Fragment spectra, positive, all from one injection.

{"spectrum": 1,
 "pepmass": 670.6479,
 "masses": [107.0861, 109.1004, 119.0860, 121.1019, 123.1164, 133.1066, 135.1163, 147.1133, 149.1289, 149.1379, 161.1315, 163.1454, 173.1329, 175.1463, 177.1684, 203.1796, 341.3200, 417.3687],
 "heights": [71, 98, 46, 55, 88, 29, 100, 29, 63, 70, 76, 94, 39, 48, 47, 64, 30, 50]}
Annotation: Best ion formula, uncertain: C45H84NO2+. Confidence 0.61. RT = 502 s CE 20.
Peak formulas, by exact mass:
341.3200: C25H41+
203.1796: C15H23+
173.1329: C13H17+
161.1315: C12H17+
135.1163: C10H15+
123.1164: C9H15+
119.0860: C9H11+
109.1004: C8H13+
107.0861: C8H11+

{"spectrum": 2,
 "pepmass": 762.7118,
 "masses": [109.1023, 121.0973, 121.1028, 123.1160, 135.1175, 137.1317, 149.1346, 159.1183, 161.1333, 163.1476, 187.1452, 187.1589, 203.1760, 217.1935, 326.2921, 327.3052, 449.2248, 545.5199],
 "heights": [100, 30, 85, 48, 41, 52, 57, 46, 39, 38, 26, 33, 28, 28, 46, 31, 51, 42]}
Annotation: Best ion formula, uncertain: C52H92NO2+. This scan alone may not settle the call. Some main peaks are unassigned, so the spectrum may be mixed. RT = 504 s CE 20.

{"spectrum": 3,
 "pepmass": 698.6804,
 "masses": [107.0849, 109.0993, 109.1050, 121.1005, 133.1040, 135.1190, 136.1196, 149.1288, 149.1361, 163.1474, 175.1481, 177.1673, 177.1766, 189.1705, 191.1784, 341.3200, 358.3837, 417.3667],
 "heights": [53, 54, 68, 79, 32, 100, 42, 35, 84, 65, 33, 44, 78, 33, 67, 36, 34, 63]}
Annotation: Best ion formula, uncertain: C47H88NO2+. Some main peaks are unassigned, so the spectrum may be mixed. RT = 531 s CE 20.

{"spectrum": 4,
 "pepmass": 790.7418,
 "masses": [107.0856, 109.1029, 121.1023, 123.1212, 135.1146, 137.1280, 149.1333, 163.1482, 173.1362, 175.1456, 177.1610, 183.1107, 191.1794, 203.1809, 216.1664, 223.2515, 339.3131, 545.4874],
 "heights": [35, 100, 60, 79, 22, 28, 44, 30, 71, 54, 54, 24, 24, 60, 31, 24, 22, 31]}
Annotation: Best ion formula, uncertain: C54H96NO2+. Some main peaks are unassigned, so the spectrum may be mixed. RT = 531 s CE 20.

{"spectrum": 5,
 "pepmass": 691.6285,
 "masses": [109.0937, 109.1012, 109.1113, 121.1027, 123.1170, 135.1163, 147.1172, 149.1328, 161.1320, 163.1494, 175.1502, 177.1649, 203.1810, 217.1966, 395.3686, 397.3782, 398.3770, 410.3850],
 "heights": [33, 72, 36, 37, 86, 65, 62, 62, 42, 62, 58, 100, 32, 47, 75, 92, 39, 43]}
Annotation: Best ion formula, uncertain: C48H81O2+. The selected precursor is its M+2 isotope peak. RT = 536 s CE 20.

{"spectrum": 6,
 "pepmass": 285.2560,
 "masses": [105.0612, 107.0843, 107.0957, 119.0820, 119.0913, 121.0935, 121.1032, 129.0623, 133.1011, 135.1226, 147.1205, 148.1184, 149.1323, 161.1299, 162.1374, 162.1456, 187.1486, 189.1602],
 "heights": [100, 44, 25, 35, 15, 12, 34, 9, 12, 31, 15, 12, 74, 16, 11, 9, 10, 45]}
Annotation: Best ion formula, uncertain: C21H33+. This scan alone may not settle the call. Some main peaks are unassigned, so the spectrum may be mixed. RT = 537 s CE 20.

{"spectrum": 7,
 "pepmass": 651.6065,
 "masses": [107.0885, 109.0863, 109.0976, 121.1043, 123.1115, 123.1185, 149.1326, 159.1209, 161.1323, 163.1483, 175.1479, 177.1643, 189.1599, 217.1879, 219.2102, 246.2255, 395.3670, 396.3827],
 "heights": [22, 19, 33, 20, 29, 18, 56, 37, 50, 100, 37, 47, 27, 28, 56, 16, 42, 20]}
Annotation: A weak lead: CE 18:1, C45H78O2, [M+H]+. Confidence 0.58. RT = 543 s CE 20.
Peak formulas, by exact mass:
395.3670: C29H47+
219.2102: C16H27+
177.1643: C13H21+
175.1479: C13H19+
163.1483: C12H19+
161.1323: C12H17+
149.1326: C11H17+

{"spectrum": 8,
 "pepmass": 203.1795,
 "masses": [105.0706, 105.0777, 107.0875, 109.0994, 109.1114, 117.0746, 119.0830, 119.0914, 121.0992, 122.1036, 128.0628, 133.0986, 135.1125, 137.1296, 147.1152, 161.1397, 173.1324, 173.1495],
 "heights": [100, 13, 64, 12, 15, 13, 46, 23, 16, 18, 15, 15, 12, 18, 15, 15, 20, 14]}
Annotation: Ion formula C15H23+; adduct and structure open. May be an in-source fragment. Some main peaks are unassigned, so the spectrum may be mixed. RT = 548 s CE 20.

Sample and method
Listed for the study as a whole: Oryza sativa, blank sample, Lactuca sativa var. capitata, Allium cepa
Mass spectrometer: Waters Xevo G2 Q-Tof
Sample: organism: Musa x paradisiaca; tissue: pericarp
Study: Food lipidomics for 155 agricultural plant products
